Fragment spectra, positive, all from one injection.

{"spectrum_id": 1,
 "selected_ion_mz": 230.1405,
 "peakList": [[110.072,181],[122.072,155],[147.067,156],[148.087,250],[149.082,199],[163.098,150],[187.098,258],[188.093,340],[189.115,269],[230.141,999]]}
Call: Best ion formula, uncertain: C12H16N5+. This spectrum alone may not be enough to confirm it. Estimated probability 0.82. Retention time: 12.3 min.
Peak assignments: 110.072 C5H8N3+; 122.072 C6H8N3+; 147.067 C7H7N4+ (loss of C5H9N); 148.087 C8H10N3+ (loss of C4H6N2); 149.082 C7H9N4+ (loss of C5H7N); 163.098 C8H11N4+ (loss of C4H5N); 187.098 C10H11N4+ (loss of C2H5N); 188.093 C9H10N5+ (loss of C3H6); 189.115 C10H13N4+ (loss of C2H3N); 230.141 C12H16N5+ (precursor)

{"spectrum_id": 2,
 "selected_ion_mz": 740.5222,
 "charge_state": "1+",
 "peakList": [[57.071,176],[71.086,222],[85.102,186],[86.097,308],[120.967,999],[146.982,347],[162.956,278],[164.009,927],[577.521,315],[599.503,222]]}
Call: Best ion formula, uncertain: C39H76NNaO8P+. Class: Glycerophospholipids. Estimated probability 0.88. Retention time: 12.6 min.
Peak assignments: 57.071 C4H9+; 71.086 C5H11+; 85.102 C6H13+; 86.097 C5H12N+; 146.982 C2H5NaO4P+; 164.009 C2H8NNaO4P+; 599.503 C37H68NaO4+

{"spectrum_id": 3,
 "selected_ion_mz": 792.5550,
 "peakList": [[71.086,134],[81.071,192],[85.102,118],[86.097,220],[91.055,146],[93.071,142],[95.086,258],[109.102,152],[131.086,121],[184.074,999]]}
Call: Best ion formula, uncertain: C45H79NO8P+. Class: Glycerophospholipids. Estimated probability 0.85. Retention time: 12.6 min.
Peak assignments: 71.086 C5H11+; 81.071 C6H9+; 85.102 C6H13+; 86.097 C5H12N+; 91.055 C7H7+; 93.071 C7H9+; 95.086 C7H11+; 109.102 C8H13+; 131.086 C10H11+; 184.074 C5H15NO4P+

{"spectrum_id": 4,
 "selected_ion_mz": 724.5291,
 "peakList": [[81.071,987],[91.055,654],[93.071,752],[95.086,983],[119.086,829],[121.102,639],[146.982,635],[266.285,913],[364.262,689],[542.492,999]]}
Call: Ion formula C41H75NO7P+; adduct and structure open. Class: Glycerophospholipids. Estimated probability 0.98. Retention time: 12.6 min.
Peak assignments: 81.071 C6H9+; 91.055 C7H7+; 93.071 C7H9+; 95.086 C7H11+; 119.086 C9H11+; 121.102 C9H13+; 266.285 C18H36N+; 364.262 C18H39NO4P+

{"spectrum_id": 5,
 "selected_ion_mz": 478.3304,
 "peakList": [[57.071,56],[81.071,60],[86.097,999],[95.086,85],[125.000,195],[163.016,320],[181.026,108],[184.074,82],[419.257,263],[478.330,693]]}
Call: Probably LPC 16:0, C24H50NO7P, as [M+H-H2O]+. Estimated probability 0.81. Retention time: 12.6 min.
Peak assignments: 57.071 C4H9+; 81.071 C6H9+; 86.097 C5H12N+; 95.086 C7H11+; 125.000 C2H6O4P+; 163.016 C5H8O4P+; 181.026 C5H10O5P+; 184.074 C5H15NO4P+; 419.257 C21H40O6P+ (loss of C3H9N); 478.330 C24H49NO6P+ (precursor)

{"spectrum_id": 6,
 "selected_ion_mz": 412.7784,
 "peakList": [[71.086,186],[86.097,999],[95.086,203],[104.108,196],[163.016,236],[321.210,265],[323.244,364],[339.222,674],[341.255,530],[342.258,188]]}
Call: Small ions: 104.108 C5H14NO+, 95.086 C7H11+, 86.097 C5H12N+, 71.086 C5H11+. Commonly read as 104.108 (choline), though other structures fit. Formula: undetermined. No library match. Retention time: 12.6 min.

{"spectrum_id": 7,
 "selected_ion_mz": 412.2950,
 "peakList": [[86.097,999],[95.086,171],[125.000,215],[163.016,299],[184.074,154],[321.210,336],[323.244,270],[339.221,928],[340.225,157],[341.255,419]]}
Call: Small ions: 95.086 C7H11+, 86.097 C5H12N+. Formula: undetermined. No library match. Retention time: 12.6 min.

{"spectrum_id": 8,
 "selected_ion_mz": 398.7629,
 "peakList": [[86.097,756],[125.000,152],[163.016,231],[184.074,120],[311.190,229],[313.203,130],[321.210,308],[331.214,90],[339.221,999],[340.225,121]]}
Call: Small ions: 86.097 C5H12N+. Formula: undetermined. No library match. Retention time: 12.6 min.

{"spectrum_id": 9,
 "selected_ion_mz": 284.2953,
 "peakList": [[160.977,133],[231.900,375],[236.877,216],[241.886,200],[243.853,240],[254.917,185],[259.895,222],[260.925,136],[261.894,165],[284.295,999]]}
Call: Best ion formula, uncertain: C18H38NO+. Much of the strong signal is not assigned to this ion. Retention time: 13.2 min.

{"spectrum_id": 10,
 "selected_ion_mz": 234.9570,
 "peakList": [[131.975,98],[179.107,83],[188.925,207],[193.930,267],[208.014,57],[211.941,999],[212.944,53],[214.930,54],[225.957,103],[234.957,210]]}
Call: Reads as inorganic or metal-containing ion. Estimated probability 0.80. Retention time: 13.2 min.

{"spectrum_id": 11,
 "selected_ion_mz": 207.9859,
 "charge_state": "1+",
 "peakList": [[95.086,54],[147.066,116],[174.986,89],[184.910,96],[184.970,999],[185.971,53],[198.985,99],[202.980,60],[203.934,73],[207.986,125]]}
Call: Formula: undetermined. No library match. Retention time: 13.5 min.

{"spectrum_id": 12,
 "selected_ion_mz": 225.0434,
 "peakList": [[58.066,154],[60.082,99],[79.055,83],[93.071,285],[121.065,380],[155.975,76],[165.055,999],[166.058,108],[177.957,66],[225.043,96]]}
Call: Small ions: 121.065 C8H9O+, 93.071 C7H9+, 79.055 C6H7+. Formula: undetermined. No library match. Retention time: 13.8 min.

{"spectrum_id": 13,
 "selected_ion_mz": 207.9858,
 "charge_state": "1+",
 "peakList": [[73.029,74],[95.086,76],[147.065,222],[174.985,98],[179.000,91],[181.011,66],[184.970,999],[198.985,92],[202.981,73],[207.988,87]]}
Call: Formula: undetermined. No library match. Retention time: 14.4 min.

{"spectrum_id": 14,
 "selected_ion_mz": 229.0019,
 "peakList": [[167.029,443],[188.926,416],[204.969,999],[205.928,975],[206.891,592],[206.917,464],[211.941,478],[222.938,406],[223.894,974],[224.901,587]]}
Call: Reads as inorganic or metal-containing ion. Estimated probability 0.80. Retention time: 14.8 min.

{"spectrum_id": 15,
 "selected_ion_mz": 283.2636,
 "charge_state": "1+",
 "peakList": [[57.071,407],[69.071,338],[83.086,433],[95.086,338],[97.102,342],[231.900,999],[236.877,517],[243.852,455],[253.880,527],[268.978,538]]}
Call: Best ion formula, uncertain: C18H35O2+. Retention time: 15.0 min.

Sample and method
Source: Mus musculus
MS platform: Q Exactive Plus
Strain: Neuro-2a
Material: cells
Treatment: acetamiprid
Dataset: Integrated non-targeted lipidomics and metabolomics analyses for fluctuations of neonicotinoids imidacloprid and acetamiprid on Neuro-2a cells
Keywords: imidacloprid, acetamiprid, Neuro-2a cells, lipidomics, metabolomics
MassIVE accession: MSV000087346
